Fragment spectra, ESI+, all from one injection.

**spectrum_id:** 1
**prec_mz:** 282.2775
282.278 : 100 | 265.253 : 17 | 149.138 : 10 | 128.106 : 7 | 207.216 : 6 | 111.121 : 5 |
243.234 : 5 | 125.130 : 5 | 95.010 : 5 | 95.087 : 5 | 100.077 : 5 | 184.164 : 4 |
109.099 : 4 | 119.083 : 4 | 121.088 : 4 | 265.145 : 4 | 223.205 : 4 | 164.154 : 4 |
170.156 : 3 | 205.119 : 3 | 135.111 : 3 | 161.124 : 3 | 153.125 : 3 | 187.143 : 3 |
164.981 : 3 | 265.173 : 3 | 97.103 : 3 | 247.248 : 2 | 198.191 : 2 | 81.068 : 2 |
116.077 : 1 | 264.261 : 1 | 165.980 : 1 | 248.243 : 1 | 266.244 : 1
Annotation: Ion C18H36NO+, likely [M+H]+ of C18H35NO; structure open. RT = 434 s

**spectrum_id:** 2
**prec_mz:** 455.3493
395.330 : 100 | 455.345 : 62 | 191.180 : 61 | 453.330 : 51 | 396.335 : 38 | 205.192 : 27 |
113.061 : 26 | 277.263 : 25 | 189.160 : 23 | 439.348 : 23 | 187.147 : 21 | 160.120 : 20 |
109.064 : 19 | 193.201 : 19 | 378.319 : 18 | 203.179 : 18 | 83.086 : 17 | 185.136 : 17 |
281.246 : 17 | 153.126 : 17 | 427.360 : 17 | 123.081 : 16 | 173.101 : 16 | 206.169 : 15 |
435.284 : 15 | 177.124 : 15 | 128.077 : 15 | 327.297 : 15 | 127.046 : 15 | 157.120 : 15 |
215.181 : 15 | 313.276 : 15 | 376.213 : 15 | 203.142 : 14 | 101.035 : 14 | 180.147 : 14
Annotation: Mass differences fit C2H4O2 to 395.330. Small ions: 123.081 C8H11O+, 113.061 C6H9O2+, 83.086 C6H11+. RT = 435 s

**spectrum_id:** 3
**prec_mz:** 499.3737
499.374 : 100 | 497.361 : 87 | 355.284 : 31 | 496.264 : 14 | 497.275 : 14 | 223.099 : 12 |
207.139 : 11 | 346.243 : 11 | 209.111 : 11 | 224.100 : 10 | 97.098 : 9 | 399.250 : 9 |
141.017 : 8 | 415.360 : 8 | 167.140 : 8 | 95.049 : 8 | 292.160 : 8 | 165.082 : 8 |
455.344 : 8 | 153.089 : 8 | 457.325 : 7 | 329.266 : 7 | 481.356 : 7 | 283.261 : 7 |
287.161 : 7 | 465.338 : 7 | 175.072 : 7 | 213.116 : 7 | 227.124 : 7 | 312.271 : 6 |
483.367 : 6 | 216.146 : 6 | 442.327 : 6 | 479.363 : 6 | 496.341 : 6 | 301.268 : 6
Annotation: Ranked ion formulas (unconfirmed): C27H51N2O6+, score 0.14. RT = 436 s

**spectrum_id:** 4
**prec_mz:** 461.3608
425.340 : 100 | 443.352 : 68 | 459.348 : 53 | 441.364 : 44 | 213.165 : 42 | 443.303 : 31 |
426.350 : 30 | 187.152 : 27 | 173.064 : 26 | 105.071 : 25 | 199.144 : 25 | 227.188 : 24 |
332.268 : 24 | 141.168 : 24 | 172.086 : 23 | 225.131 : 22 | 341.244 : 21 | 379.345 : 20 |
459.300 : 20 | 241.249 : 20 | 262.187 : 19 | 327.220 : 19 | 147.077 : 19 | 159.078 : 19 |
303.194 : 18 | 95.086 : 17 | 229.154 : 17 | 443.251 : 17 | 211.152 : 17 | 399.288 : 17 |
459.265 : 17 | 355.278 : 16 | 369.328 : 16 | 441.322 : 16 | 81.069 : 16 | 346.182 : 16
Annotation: Ion formula C29H49O4+; adduct and structure open. Much of the strong signal is not assigned to this ion. RT = 436 s

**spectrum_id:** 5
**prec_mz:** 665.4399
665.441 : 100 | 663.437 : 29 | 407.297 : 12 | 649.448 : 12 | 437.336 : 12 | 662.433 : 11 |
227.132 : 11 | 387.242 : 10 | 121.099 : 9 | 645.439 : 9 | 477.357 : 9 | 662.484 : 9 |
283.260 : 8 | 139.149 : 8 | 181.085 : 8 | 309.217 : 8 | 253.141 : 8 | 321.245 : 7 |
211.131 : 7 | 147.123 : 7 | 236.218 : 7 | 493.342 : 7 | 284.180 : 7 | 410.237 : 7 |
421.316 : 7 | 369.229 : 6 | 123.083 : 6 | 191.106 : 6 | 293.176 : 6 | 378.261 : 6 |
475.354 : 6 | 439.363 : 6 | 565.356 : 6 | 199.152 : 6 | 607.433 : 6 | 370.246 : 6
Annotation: Small ions: 147.123 C5H15N4O+, 139.149 C10H19+. RT = 436 s

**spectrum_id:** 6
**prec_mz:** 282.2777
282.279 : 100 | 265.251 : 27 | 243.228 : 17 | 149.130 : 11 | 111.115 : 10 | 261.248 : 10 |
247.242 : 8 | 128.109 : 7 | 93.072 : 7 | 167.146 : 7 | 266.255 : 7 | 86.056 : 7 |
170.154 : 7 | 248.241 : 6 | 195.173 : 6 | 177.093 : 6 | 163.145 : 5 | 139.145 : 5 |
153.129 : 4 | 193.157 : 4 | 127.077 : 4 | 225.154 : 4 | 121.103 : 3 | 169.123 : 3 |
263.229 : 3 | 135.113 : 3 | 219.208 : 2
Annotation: Ion C18H36NO+, likely [M+H]+ of C18H35NO; structure open. RT = 437 s

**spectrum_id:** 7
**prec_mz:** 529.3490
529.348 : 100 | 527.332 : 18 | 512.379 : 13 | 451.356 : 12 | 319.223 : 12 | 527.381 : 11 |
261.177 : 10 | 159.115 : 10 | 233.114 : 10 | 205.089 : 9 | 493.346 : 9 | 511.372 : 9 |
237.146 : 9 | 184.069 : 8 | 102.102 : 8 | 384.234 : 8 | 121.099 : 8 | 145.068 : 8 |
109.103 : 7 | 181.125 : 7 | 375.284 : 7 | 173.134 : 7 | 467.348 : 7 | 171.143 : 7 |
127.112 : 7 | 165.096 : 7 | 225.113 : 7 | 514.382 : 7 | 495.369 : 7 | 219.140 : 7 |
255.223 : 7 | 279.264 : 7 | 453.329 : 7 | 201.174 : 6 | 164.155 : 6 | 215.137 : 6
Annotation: Ion formula probably C30H50NaO6+. Another ion of the same compound would help confirm this. RT = 437 s

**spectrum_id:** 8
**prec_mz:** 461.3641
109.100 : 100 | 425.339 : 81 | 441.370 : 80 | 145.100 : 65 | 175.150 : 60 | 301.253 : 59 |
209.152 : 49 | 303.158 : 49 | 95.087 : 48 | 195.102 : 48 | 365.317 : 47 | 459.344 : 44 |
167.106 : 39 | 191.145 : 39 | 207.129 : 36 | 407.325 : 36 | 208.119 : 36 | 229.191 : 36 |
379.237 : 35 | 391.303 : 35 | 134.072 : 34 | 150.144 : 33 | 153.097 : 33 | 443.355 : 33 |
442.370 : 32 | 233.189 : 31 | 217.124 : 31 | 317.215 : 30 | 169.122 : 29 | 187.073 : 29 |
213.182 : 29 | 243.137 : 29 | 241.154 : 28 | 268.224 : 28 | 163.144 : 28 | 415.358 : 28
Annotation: Ion formula probably C29H49O4+. Much of the strong signal is not assigned to this ion. RT = 437 s

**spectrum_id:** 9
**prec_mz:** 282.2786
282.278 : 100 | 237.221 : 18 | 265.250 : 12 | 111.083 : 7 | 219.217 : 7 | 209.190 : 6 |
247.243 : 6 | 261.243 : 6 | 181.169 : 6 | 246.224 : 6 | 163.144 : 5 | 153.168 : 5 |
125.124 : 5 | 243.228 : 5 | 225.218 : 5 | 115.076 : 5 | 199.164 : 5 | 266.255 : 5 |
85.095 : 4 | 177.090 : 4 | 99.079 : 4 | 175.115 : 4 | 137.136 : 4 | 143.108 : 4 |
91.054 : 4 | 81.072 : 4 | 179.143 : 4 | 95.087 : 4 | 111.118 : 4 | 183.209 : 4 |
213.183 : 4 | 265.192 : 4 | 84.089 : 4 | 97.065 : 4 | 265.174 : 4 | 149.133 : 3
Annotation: Ion formula C18H36NO+; adduct and structure open. RT = 438 s

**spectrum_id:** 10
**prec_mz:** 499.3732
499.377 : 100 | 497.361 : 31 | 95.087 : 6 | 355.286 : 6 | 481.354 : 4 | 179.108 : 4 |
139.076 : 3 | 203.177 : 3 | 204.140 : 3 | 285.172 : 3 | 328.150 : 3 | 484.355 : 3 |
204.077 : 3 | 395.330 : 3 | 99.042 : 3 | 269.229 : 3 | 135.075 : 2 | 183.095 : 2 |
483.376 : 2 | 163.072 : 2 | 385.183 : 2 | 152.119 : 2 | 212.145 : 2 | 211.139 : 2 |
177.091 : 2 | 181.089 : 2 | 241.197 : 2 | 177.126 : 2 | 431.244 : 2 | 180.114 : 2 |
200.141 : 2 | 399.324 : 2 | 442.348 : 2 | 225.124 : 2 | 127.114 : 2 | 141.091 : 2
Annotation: Small ions: 139.076 C8H11O2+, 95.087 C7H11+. RT = 438 s

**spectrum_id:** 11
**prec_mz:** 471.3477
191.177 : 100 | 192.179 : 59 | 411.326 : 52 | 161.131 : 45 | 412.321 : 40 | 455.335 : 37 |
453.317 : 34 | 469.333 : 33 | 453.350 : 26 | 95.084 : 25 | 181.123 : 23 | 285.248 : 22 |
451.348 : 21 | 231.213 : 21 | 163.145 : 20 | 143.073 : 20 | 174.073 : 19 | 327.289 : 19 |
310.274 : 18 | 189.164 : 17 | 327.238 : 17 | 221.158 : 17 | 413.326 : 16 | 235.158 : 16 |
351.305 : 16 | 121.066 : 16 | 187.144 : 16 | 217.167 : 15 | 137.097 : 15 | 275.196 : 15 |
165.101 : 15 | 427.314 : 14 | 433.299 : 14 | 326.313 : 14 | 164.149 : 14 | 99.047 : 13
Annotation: Ion formula probably C30H47O4+. Much of the strong signal is not assigned to this ion. RT = 438 s

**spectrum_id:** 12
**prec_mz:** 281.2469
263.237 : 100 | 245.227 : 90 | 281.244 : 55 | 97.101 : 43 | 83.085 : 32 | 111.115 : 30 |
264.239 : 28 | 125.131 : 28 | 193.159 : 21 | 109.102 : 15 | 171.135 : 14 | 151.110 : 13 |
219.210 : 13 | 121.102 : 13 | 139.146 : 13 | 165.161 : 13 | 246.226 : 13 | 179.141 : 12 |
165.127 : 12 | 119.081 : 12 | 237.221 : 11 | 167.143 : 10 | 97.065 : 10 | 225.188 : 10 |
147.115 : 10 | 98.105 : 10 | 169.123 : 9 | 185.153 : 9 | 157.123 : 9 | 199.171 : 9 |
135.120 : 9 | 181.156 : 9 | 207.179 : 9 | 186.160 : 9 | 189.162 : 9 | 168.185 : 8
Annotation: Mass differences fit H2O to 263.237, 2 H2O to 245.227. Ranked ion formulas (unconfirmed): C18H33O2+, score 0.93. Assuming C18H33O2+: main product ions: 263.237 C18H31O+, 245.227 C18H29+, 237.221 C16H29O+, 219.210 C16H27+, 193.159 C13H21O+, 185.153 C11H21O2+, 169.123 C10H17O2+, 167.143 C11H19O+, 165.127 C11H17O+, 157.123 C9H17O2+, 151.110 C10H15O+, 125.131 C9H17+, 121.102 C9H13+, 109.102 C8H13+, 97.101 C7H13+, 97.065 C6H9O+, 83.085 C6H11+. RT = 439 s

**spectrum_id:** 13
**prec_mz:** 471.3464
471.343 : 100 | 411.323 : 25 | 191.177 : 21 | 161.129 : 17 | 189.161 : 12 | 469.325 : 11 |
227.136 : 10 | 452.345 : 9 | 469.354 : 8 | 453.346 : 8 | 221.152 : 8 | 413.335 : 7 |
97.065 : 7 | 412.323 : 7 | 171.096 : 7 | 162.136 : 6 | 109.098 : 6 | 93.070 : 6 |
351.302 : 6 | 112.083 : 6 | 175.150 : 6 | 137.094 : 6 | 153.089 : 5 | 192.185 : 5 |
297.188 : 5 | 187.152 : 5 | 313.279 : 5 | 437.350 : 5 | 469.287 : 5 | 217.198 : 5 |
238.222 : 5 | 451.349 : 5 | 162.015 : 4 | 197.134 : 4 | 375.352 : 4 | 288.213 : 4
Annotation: Ion formula C30H47O4+; adduct and structure open. RT = 440 s

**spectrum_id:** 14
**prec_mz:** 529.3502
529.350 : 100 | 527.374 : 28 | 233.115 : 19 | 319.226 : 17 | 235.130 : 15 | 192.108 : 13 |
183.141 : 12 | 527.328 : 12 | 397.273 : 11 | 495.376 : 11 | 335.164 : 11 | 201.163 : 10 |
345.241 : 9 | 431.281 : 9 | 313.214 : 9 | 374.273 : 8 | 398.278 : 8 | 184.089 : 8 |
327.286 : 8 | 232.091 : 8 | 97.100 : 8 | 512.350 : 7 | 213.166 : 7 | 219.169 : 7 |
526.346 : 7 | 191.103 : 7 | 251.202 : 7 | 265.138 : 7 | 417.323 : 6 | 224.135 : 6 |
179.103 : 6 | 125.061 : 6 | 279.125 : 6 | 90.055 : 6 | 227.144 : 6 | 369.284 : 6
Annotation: Ion formula probably C30H50NaO6+. Another ion of the same compound would help confirm this. RT = 440 s.
Annotated peaks: 529.350 C30H50NaO6+ (precursor); 431.281 C26H39O5+ (C4H11NaO lost); 417.323 C23H45O6+; 397.273 C24H38NaO3+; 327.286 C20H39O3+; 251.202 C16H27O2+; 235.130 C12H20NaO3+; 227.144 C16H19O+; 191.103 C10H16NaO2+; 179.103 C9H16NaO2+; 125.061 C7H9O2+; 97.100 C7H13+

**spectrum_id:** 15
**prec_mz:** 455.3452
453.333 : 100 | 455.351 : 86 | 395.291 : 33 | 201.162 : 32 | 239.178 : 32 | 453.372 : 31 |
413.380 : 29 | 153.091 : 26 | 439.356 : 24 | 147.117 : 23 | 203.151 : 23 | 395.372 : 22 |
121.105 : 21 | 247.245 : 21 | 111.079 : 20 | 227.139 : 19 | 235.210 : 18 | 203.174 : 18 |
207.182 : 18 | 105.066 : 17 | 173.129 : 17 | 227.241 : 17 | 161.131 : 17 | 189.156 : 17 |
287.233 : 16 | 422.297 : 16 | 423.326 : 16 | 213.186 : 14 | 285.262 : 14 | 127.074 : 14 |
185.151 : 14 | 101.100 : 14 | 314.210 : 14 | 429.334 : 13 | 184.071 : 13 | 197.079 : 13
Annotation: Small ions: 147.117 C11H15+. Ranked ion formulas (unconfirmed): C25H47N2O5+, score 0.09. RT = 440 s

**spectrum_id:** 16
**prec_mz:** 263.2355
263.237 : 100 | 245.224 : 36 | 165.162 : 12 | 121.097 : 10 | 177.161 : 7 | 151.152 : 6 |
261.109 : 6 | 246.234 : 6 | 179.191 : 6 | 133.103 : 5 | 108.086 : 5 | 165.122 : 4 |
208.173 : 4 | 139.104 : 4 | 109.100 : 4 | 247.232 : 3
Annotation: Ion formula probably C18H31O+. Possibly formed in the source. RT = 441 s

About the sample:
Instrument: maXis
Study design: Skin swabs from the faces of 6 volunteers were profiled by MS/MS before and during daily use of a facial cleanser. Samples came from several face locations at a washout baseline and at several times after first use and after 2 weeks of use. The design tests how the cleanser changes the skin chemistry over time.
Sample metadata: run type: blank
Dataset: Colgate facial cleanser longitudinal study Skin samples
